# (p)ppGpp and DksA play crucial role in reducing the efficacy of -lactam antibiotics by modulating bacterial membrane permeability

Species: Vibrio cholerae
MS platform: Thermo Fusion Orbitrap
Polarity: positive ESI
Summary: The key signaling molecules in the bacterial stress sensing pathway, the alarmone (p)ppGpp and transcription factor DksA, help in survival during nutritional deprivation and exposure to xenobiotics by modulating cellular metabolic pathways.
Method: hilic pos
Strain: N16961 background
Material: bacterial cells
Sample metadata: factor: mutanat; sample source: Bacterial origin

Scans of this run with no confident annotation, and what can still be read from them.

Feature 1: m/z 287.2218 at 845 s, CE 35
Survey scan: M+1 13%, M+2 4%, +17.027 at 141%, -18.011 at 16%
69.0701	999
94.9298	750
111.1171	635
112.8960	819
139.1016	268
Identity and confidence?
Likely 2,2,4-Trimethyl-1,3-pentadienol diisobutyrate, CC(C)C(=O)OCC(C)(C)C(OC(=O)C(C)C)C(C)C (C16H30O4, [M+H]+).

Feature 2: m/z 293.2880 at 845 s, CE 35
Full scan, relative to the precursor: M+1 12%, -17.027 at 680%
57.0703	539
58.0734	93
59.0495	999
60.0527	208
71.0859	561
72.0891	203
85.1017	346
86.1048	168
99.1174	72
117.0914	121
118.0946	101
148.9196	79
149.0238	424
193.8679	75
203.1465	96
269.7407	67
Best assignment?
C16H38NO3+; most likely C16H34O3 as [M+NH4]+. No structure assigned. What was isolated is the M+1 isotope of that ion. Estimated probability 0.89.

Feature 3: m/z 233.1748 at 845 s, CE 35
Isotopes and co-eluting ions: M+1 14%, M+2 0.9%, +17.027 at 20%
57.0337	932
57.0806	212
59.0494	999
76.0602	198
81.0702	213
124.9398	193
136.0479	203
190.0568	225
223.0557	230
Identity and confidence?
Best ion formula, uncertain: C12H25O4+. Estimated probability 0.89.
Peak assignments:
- m/z 57.0337 C3H5O+
- m/z 59.0494 C3H7O+
- m/z 81.0702 C6H9+
Ranked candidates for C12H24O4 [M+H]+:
- 3-[3-(3-prop-2-enoxypropoxy)propoxy]propan-1-ol, C=CCOCCCOCCCOCCCO, p=0.10
- 2-[1-(2-hydroxypropoxy)propan-2-yloxy]cyclohexan-1-ol, CC(O)COCC(C)OC1CCCCC1O, p=0.09
- C=CCOCC(C)OCC(C)OCC(C)O, p=0.04
- CC=COC(C)COCC(C)OCC(C)O (in silico), p=0.03
- something else, p=0.74

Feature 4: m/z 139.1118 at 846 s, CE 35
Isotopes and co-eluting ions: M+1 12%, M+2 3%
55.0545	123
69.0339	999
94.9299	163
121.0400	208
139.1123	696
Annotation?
[M+H]+ of C9H14O; a weak lead is Isophorone, CC1=CC(=O)CC(C)(C)C1 or something close to it. Estimated probability 0.67.
Peak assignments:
- m/z 55.0545 C4H7+
- m/z 69.0339 C4H5O+
- m/z 139.1123 C9H15O+ precursor
Ranked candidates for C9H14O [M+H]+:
- Isophorone, CC1=CC(=O)CC(C)(C)C1, p=0.22
- 2-pentylfuran, CCCCCc1ccco1, p=0.05
- something else, p=0.73

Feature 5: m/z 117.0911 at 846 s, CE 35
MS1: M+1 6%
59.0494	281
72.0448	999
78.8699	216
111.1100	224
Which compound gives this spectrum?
Composition C6H13O2+; not identified further. Some main peaks are unassigned, so the spectrum may be mixed.

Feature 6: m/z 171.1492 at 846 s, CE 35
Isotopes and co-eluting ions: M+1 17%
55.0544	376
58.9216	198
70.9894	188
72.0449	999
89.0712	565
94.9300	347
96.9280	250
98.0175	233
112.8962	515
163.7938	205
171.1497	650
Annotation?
C9H19N2O+; most likely C9H18N2O as [M+H]+. No structure assigned. A better scan would help confirm this. Estimated probability 0.89.
Peak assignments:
- m/z 55.0544 C4H7+
- m/z 72.0449 C3H6NO+
- m/z 89.0712 C3H9N2O+
- m/z 171.1497 C9H19N2O+ precursor
Ranked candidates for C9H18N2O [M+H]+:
- 3-Cyclohexyl-1,1-dimethylurea, CN(C)C(=O)NC1CCCCC1, p=0.35
- something else, p=0.65

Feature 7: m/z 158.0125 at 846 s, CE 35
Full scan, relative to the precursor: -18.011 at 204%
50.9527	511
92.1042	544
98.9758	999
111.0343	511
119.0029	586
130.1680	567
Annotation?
Likely inorganic or metal-containing ion. A better scan would help confirm this. Estimated probability 0.78.

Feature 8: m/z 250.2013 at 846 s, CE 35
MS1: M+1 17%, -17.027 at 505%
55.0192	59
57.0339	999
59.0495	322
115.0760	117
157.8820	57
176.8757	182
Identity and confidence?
Best ion formula, uncertain: C12H28NO4+. Estimated probability 0.67.
Peak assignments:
- m/z 57.0339 C3H5O+
- m/z 59.0495 C3H7O+
- m/z 115.0760 C6H11O2+
Ranked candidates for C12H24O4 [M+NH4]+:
- C=CCOCC(C)OCC(C)OCC(C)O, p=0.31
- 2-[2-(2-prop-2-enoxypropoxy)propoxy]propan-1-ol, C=CCOC(C)COC(C)COC(C)CO, p=0.05
- something else, p=0.64

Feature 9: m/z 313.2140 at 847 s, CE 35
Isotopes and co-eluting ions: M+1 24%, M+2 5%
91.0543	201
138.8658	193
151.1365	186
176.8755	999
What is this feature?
Composition C16H34KO3+; not identified further. Another ion of the same compound would help confirm this. Some main peaks are unassigned, so the spectrum may be mixed.

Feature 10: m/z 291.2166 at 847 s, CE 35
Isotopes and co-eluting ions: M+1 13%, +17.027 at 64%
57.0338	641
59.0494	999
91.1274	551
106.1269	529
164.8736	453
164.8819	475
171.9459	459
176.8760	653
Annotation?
Best ion formula, uncertain: C15H31O5+. Some main peaks are unassigned, so the spectrum may be mixed.

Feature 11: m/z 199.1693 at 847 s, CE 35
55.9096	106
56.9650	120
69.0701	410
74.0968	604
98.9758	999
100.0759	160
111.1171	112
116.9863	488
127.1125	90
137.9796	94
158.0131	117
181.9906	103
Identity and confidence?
Best ion formula, uncertain: C12H23O2+. Some main peaks are unassigned, so the spectrum may be mixed. The spectrum may be mixed.

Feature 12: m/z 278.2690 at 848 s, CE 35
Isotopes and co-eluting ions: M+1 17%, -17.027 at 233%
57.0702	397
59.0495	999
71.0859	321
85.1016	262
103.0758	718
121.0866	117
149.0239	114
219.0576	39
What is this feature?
[M+NH4]+ of C15H32O3; a weak lead is 1-[2-(2-methoxyethoxy)ethoxy]decane, CCCCCCCCCCOCCOCCOC or something close to it. Likely class: Organooxygen compounds. Estimated probability 0.52.
Peak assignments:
- m/z 57.0702 C4H9+
- m/z 59.0495 C3H7O+
- m/z 71.0859 C5H11+
- m/z 85.1016 C6H13+
- m/z 103.0758 C5H11O2+
- m/z 121.0866 C5H13O3+
Ranked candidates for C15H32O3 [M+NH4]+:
- 1-[2-(2-methoxyethoxy)ethoxy]decane, CCCCCCCCCCOCCOCCOC, p=0.52
- 2-(1-decoxypropan-2-yloxy)ethanol, CCCCCCCCCCOCC(C)OCCO, p=0.04
- something else, p=0.44

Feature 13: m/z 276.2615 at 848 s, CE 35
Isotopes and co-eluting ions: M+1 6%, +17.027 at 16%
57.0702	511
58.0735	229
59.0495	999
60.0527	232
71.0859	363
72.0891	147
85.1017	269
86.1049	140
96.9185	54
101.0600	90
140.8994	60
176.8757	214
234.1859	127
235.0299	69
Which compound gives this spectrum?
C16H35O3+; most likely C16H34O3 as [M+H]+. No structure assigned. What was isolated is the M+1 isotope of that ion. Estimated probability 0.92.

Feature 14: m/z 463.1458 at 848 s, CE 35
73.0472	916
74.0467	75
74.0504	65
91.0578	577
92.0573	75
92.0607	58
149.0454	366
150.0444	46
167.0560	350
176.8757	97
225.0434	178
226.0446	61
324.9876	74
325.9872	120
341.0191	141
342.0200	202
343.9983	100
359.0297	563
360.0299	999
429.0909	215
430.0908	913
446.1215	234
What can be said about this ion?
Likely siloxane background ion. Estimated probability 0.95.

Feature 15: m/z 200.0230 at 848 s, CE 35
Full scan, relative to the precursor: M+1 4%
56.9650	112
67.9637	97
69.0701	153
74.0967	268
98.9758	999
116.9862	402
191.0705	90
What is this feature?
Likely inorganic or metal-containing ion. Estimated probability 0.80.
